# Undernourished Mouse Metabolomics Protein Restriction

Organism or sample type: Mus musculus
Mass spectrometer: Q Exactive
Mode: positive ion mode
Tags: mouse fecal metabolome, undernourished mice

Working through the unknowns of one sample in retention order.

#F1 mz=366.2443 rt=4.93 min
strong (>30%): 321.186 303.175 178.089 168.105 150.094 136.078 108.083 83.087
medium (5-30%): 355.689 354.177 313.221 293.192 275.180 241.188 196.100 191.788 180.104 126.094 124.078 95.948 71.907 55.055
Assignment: Neutral losses: C2H7N to 321.186, C3H9NO2 to 275.180.

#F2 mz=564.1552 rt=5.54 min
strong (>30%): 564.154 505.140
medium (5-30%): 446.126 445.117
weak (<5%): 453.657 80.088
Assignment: Candidate ion formulas, none certain: C22H30NO16+ (score 0.18, explains 78%).

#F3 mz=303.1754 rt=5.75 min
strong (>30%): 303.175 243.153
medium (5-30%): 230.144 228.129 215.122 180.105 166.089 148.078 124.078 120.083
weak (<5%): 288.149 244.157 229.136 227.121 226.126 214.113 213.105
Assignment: Neutral losses: C2H4O2 to 243.153. Candidate ion formulas, none certain: C14H27N2O3S+ (score 0.30, explains 74%).

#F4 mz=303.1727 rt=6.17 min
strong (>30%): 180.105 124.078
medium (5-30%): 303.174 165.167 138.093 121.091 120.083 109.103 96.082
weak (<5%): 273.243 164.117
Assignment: Ion formula probably C22H23O+. Possibly formed in the source. Some main peaks are unassigned, so the spectrum may be mixed.

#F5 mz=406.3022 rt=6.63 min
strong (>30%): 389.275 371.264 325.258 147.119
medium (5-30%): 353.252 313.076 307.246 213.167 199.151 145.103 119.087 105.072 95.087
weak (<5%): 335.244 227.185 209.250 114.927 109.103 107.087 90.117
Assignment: Neutral losses: NH3 to 389.275, H2O + NH3 to 371.264.

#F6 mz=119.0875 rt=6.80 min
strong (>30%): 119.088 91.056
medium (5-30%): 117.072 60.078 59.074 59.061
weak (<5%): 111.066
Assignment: Neutral losses: C2H4 to 91.056.

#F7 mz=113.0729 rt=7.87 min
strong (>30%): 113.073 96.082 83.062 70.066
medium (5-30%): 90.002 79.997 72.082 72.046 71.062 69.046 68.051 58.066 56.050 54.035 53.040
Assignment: Neutral losses: CH2O to 83.062, HNCO to 70.066, CH3NO to 68.051.

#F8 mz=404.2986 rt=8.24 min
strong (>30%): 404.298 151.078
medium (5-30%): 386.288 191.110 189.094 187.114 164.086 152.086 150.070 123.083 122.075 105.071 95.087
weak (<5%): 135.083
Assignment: Ion formula probably C19H43NNaO6+. This ion alone may not settle the call. Some main peaks are unassigned, so the spectrum may be mixed.

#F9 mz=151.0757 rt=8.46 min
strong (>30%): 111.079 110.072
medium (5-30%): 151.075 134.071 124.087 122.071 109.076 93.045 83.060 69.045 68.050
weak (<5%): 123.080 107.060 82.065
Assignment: Ion formula C9H11O2+; adduct and structure open. Possibly formed in the source.

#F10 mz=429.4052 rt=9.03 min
strong (>30%): 338.342 [C22H44NO+ (C3H9NO2 lost)]
medium (5-30%): 234.278 228.211 165.091 [C10H13O2+] 151.076 [C9H11O2+] 100.961 95.085 [C7H11+] 83.085 [C6H11+] 81.070 [C6H9+] 71.086 [C5H11+] 69.070 [C5H9+] 67.054 [C5H7+] 65.957 55.055 [C4H7+]
Assignment: Ion formula probably C25H53N2O3+. (p = 0.68)

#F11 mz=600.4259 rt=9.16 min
strong (>30%): 197.081 [C10H13O4+]
medium (5-30%): 263.128 [C15H19O4+] 237.112 [C13H17O4+] 195.102 [C11H15O3+] 173.190 [C11H25O+] 154.063 151.075 [C9H11O2+] 133.102 [C10H13+] 123.117 [C9H15+] 119.086 [C9H11+] 109.101 [C8H13+] 107.086 [C8H11+] 105.070 [C8H9+] 95.085 [C7H11+] 93.070 [C7H9+] 92.871 81.070 [C6H9+] 79.054 [C6H7+] 69.070 [C5H9+]
weak (<5%): 215.066 184.087 74.091
Assignment: Ion formula probably C36H58NO6+. (p = 0.69)

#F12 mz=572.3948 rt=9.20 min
strong (>30%): 197.081 [C10H13O4+]
medium (5-30%): 237.111 [C13H17O4+] 169.086 [C9H13O3+] 154.062 151.075 [C9H11O2+] 149.133 [C11H17+] 135.117 [C10H15+] 133.101 [C10H13+] 123.117 [C9H15+] 121.101 [C9H13+] 119.086 [C9H11+] 109.101 [C8H13+] 107.086 [C8H11+] 105.070 [C8H9+] 95.086 [C7H11+] 93.070 [C7H9+] 81.070 [C6H9+] 79.054 [C6H7+] 69.070 [C5H9+] 67.054 [C5H7+] 55.054 [C4H7+]
weak (<5%): 235.097 [C13H15O4+] 145.101 [C11H13+]
Assignment: Likely formula C34H50O6 ([M+NH4]+, ion C34H54NO6+). (p = 0.83)
